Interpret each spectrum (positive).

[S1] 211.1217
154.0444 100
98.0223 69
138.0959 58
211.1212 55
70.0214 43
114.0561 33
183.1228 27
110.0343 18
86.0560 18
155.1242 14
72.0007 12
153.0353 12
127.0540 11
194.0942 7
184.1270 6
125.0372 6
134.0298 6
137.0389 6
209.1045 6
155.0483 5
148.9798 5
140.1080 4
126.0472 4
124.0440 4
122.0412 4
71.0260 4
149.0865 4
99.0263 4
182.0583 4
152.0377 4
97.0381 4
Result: No annotation. RT = 222 s

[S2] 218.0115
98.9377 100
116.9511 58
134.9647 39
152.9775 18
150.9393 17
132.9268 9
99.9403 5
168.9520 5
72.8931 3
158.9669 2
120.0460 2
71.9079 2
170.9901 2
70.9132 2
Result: Reads as inorganic or metal-containing ion. (p = 0.80). RT = 127 s

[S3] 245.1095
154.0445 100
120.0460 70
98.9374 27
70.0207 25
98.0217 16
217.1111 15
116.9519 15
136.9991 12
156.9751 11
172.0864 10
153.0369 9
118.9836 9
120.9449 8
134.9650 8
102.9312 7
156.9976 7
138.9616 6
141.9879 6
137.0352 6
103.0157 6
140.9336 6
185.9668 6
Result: Precursor loses C3H9NO2 to 154.0445. RT = 123 s

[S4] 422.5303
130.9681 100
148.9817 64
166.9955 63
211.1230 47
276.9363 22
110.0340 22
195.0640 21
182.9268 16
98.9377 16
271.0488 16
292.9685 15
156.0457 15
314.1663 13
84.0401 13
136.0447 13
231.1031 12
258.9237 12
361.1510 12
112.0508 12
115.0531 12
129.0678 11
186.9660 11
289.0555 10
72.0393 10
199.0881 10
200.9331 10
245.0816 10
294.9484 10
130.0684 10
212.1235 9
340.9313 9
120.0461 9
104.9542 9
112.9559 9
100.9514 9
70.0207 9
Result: Reads as inorganic or metal-containing ion. This scan alone may not settle the call. (p = 0.78). RT = 207 s

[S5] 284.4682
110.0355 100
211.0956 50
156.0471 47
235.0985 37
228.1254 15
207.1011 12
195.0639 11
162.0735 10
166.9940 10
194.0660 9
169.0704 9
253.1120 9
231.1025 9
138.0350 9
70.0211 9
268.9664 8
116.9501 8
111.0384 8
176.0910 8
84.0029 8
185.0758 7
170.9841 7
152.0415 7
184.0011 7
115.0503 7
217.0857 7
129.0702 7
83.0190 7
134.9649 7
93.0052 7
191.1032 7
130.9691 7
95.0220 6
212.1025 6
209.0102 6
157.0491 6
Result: Unknown. RT = 193 s

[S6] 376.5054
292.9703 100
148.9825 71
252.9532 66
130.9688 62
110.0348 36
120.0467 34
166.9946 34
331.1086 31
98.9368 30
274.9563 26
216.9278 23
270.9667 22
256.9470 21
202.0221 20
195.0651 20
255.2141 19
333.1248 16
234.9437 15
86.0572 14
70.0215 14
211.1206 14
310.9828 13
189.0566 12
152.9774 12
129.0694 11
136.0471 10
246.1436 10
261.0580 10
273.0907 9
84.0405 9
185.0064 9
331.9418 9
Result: Reads as inorganic or metal-containing ion. This scan alone may not settle the call. (p = 0.61). RT = 214 s

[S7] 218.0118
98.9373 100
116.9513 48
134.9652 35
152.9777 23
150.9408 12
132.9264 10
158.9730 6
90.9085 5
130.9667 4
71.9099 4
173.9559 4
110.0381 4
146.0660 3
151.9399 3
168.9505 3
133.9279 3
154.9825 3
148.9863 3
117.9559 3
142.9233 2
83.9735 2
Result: Reads as inorganic or metal-containing ion. (p = 0.80). RT = 167 s

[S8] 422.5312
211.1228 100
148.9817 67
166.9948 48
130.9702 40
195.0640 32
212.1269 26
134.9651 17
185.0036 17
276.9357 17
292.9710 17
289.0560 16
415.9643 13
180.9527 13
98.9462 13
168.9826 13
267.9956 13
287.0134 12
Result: Reads as inorganic or metal-containing ion. (p = 0.80). RT = 103 s

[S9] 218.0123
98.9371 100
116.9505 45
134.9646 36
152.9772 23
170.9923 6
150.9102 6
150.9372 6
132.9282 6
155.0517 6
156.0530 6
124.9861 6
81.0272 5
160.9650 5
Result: Reads as inorganic or metal-containing ion. (p = 0.80). RT = 216 s

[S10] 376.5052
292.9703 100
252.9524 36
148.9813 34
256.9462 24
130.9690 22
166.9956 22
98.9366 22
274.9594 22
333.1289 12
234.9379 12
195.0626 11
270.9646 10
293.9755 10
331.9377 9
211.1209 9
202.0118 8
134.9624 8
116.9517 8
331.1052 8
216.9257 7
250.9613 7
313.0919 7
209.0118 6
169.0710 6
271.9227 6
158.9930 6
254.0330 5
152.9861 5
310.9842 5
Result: Reads as inorganic or metal-containing ion. (p = 0.80). RT = 139 s

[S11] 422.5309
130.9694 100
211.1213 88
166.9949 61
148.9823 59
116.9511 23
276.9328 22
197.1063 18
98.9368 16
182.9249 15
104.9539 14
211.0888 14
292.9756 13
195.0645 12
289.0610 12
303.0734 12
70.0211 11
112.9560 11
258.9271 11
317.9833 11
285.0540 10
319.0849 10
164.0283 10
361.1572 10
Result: Reads as inorganic or metal-containing ion. (p = 0.80). RT = 139 s

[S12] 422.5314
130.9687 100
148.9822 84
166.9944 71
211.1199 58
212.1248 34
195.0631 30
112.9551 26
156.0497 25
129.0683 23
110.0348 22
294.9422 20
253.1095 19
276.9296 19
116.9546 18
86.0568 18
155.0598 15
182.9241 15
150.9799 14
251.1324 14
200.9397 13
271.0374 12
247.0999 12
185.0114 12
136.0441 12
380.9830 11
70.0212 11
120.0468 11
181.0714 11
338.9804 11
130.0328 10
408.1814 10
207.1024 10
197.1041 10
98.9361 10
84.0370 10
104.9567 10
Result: Reads as inorganic or metal-containing ion. This scan alone may not settle the call. (p = 0.78). RT = 172 s

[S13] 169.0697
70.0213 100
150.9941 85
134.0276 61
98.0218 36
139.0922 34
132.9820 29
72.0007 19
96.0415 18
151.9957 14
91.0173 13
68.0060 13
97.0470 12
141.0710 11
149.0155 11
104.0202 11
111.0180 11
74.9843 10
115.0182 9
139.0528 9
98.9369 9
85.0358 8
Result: Reads as inorganic or metal-containing ion. This scan alone may not settle the call. (p = 0.78). RT = 171 s

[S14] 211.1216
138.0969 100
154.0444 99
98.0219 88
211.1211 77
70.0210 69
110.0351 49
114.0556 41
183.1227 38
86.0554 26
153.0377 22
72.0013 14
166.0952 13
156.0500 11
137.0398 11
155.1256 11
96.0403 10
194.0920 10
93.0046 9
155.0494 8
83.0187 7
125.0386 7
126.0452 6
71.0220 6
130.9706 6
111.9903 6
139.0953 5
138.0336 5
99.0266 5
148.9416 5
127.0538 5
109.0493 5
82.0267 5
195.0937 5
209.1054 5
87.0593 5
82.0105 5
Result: Not annotated. RT = 187 s

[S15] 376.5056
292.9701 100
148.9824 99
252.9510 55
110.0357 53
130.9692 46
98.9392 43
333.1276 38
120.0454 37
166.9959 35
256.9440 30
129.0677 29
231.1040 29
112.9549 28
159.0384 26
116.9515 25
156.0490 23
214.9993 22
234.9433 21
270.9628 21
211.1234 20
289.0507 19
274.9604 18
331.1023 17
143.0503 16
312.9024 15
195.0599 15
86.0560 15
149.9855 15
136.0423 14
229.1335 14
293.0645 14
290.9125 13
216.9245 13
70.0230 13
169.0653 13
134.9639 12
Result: Reads as inorganic or metal-containing ion. This scan alone may not settle the call. (p = 0.56). RT = 175 s

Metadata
Instrument: impact HD
Run type: blank
Title: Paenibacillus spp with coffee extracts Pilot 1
Keywords: Paenibacillus, Coffee
